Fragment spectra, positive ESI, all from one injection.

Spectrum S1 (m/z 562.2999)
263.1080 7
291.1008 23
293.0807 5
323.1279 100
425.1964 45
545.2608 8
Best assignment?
Best ion formula, uncertain: C30H44NO9+. Some main peaks are unassigned, so the spectrum may be mixed. Elutes at 5.7 min.

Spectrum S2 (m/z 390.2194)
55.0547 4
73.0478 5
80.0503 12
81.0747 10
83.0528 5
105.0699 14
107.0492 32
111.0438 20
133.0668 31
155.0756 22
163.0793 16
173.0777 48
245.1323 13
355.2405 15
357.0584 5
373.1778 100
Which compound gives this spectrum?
By mass alone: 105.0699 C8H9+, 80.0503 C5H6N+. Elutes at 5.7 min.

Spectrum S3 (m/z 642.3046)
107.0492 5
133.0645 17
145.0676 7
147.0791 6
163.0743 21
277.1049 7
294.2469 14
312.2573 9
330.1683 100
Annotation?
Likely formula C19H20O4 ([2M+NH4]+, ion C38H44NO8+). Another ion of the same compound would help confirm this. Elutes at 5.7 min.
Peaks: 330.1683 C19H24NO4+; 163.0743 C10H11O2+; 133.0645 C9H9O+; 107.0492 C7H7O+

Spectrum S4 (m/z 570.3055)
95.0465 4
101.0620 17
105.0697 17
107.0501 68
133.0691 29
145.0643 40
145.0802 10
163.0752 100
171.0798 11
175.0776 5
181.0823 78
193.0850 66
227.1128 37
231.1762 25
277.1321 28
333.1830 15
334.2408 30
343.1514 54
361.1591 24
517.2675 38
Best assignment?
By mass alone: 107.0501 C7H7O+, 105.0697 C8H9+. Elutes at 5.7 min.

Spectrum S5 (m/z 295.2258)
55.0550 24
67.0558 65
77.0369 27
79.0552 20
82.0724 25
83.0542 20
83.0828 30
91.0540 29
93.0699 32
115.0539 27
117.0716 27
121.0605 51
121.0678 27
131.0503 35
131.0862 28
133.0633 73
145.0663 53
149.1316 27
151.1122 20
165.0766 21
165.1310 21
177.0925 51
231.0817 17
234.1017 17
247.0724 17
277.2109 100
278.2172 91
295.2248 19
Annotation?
Best ion formula, uncertain: C18H31O3+. A better scan would help confirm this. Some main peaks are unassigned, so the spectrum may be mixed. Elutes at 5.7 min.

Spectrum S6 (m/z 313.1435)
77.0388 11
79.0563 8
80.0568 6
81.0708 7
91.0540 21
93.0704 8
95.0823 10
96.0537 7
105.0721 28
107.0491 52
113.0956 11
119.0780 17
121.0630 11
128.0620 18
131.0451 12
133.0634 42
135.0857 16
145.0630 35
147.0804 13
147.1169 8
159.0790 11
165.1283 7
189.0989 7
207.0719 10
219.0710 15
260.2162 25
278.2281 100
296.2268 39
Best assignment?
Likely formula C19H20O4 ([M+H]+, ion C19H21O4+). Some main peaks are unassigned, so the spectrum may be mixed. Elutes at 5.7 min.

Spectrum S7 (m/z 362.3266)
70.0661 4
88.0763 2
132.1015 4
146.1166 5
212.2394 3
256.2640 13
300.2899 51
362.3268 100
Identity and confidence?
[M+H]+ of C20H43NO4; a weak lead is CCCCCCCCCCCCN(CCOCCO)CCOCCO or something close to it. Elutes at 5.7 min.
Chance of each structure for C20H43NO4 [M+H]+: CCCCCCCCCCCCN(CCOCCO)CCOCCO 0.55; other 0.45
Peaks: 362.3268 C20H44NO4+ (precursor); 300.2899 C18H38NO2+ (C2H6O2 lost); 256.2640 C16H34NO+ (C4H10O3 lost); 146.1166 C7H16NO2+; 132.1015 C6H14NO2+; 88.0763 C4H10NO+; 70.0661 C4H8N+

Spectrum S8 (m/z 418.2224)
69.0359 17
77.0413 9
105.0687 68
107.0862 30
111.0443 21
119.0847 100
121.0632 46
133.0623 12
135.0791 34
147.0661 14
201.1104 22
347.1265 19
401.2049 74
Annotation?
Composition C23H32NO6+; not identified further. A better scan would help confirm this. Elutes at 5.7 min.

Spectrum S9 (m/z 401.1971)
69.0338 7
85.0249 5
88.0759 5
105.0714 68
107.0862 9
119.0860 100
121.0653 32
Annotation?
[M+H]+ of C23H28O6; a weak lead is CCc1ccc(C2OC3COC(c4ccc(C)cc4)OC3C(C(O)CO)O2)cc1 or something close to it. Elutes at 5.7 min.
Chance of each structure for C23H28O6 [M+H]+: CCc1ccc(C2OC3COC(c4ccc(C)cc4)OC3C(C(O)CO)O2)cc1 0.18; CCc1ccc(C2OCC3OC(c4ccc(C)cc4)OC(C(O)CO)C3O2)cc1 0.13; Cc1ccc(C2OCC3OC(c4ccc(C)c(C)c4)OC(C(O)CO)C3O2)cc1 0.10; Cc1ccc(C2OC3COC(c4ccc(C)c(C)c4)OC3C(C(O)CO)O2)cc1 0.06; other 0.53
Peaks: 121.0653 C8H9O+; 119.0860 C9H11+; 107.0862 C8H11+; 69.0338 C4H5O+

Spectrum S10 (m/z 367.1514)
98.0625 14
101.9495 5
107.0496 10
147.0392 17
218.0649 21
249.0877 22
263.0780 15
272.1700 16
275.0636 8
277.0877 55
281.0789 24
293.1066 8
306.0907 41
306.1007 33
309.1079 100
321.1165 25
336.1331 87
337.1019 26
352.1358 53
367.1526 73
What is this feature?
Best ion formula, uncertain: C20H24NaO5+. Elutes at 5.8 min.

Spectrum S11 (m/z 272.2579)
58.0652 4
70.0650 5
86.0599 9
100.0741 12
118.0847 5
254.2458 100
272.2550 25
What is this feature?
Composition C16H34NO2+; not identified further. May be an in-source fragment. Elutes at 5.8 min.

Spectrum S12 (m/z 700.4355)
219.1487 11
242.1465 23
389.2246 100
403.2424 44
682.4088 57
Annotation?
No confident match or formula. Elutes at 5.8 min.

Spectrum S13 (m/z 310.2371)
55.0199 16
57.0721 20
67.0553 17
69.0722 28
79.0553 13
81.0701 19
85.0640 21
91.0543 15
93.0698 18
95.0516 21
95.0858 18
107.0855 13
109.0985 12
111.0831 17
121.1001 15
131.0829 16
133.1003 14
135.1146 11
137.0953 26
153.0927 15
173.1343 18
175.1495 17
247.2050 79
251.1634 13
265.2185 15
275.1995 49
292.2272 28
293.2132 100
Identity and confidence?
Composition C18H32NO3+; not identified further. Elutes at 5.9 min.
Peaks: 292.2272 C18H30NO2+ (H2O lost); 275.1995 C18H27O2+ (H2O + NH3 lost); 251.1634 C15H23O3+ (C3H9N lost); 247.2050 C17H27O+ (CH5NO2 lost); 137.0953 C9H13O+ (C9H19NO2 lost); 133.1003 C10H13+ (C8H19NO3 lost); 121.1001 C9H13+ (C9H19NO3 lost); 107.0855 C8H11+; 95.0858 C7H11+; 93.0698 C7H9+; 91.0543 C7H7+; 85.0640 C5H9O+; 81.0701 C6H9+; 79.0553 C6H7+; 67.0553 C5H7+

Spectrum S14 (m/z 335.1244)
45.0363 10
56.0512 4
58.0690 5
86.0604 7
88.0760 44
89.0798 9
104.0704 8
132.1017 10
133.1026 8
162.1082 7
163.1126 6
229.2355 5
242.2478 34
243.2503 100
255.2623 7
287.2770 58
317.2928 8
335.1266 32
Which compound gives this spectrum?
Composition C19H20NaO4+; not identified further. Another ion of the same compound would help confirm this. Elutes at 5.9 min.

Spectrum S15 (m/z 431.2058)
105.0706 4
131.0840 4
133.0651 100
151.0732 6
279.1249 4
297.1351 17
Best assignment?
Best ion formula, uncertain: C24H31O7+. Another ion of the same compound would help confirm this. Elutes at 5.9 min.
Peaks: 133.0651 C9H9O+; 105.0706 C8H9+

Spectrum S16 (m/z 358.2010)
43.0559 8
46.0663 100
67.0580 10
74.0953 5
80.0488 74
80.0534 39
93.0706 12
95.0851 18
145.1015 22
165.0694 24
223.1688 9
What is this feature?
By mass alone: 145.1015 C11H13+, 95.0851 C7H11+, 93.0706 C7H9+, 80.0488 C5H6N+. Elutes at 5.9 min.

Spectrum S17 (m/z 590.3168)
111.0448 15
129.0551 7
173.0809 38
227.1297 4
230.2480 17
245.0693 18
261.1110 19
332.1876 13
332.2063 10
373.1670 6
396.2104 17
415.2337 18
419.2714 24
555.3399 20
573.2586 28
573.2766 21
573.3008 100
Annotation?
By mass alone: 129.0551 C6H9O3+, 111.0448 C6H7O2+. Elutes at 5.9 min.

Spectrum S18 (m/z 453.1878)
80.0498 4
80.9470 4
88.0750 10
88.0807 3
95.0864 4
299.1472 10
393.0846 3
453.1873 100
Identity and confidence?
Composition C24H30NaO7+; not identified further. Another ion of the same compound would help confirm this. Elutes at 5.9 min.

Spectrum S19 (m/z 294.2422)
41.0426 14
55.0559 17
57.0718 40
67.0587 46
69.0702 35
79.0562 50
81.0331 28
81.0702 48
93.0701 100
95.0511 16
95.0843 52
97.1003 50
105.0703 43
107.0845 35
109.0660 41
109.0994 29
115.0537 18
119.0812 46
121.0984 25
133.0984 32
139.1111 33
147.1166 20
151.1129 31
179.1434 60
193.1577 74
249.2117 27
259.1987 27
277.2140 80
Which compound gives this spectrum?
Composition C18H32NO2+; not identified further. Elutes at 5.9 min.

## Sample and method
Source given for the study: unidentified soil organisms
Acquired on: TripleTOF 5600
Study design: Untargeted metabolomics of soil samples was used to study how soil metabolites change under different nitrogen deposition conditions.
Method: positive mode, TripleTOF 5600
Material: soil
Study: Nitrogen deposition soil samples
